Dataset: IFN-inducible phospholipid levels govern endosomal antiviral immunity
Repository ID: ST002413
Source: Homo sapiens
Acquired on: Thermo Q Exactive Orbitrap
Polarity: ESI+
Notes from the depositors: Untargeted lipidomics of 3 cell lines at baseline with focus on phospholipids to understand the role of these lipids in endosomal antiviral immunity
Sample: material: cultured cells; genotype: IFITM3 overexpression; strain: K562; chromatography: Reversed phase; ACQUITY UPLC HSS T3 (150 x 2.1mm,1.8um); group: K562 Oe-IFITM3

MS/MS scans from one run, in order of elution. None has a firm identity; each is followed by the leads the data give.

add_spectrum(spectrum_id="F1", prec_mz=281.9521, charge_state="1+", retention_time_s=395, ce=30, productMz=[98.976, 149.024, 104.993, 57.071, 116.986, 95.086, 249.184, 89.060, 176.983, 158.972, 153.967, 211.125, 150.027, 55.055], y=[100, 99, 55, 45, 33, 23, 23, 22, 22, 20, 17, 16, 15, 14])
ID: Low-mass fragments fit 55.055 C4H7+. The spectrum may be mixed.

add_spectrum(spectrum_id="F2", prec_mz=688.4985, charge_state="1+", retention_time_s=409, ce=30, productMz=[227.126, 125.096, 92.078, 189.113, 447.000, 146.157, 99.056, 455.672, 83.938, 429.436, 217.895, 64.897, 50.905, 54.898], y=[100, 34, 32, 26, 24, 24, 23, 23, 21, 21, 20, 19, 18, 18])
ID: Low-mass fragments fit 125.096 C8H13O+, 99.056 C4H7N2O+.

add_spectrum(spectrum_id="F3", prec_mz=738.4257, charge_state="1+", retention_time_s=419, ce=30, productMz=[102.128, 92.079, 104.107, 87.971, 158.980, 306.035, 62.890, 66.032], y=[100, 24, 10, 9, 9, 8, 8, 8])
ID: Low-mass fragments fit 104.107 C5H14NO+, 102.128 C6H16N+.

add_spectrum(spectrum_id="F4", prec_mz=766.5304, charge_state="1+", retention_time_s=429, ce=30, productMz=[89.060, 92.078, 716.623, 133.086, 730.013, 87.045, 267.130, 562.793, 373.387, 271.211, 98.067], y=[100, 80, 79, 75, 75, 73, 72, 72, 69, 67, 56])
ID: Best ion formula, uncertain: C39H76NO13+. The call may need more than this one scan. Some main peaks are unassigned, so the spectrum may be mixed.

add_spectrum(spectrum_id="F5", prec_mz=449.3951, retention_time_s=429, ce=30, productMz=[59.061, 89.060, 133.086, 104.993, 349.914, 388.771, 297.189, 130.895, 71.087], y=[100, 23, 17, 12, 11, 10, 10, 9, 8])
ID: Best ion formula, uncertain: C24H53N2O5+. This ion alone may not settle the call.
Peaks: 59.061 C2H7N2+ | 71.087 C5H11+

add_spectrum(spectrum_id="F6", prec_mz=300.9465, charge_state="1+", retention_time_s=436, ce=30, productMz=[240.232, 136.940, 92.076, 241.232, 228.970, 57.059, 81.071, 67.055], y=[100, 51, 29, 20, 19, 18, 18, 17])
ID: Low-mass fragments fit 81.071 C6H9+, 67.055 C5H7+. The spectrum may be mixed.

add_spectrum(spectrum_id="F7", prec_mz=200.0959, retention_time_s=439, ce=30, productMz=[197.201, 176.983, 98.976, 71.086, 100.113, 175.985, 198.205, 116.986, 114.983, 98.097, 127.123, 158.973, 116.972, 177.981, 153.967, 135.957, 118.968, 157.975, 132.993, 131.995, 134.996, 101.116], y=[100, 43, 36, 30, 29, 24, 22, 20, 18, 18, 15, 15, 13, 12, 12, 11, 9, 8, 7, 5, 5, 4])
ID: Low-mass fragments fit 98.097 C6H12N+. The spectrum may be mixed.

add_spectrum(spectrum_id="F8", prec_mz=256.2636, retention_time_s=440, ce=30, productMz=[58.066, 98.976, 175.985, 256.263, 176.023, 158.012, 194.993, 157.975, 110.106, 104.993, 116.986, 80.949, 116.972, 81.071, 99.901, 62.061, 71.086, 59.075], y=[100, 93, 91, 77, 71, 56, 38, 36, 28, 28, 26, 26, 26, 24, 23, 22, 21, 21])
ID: Low-mass fragments fit 71.086 C5H11+.
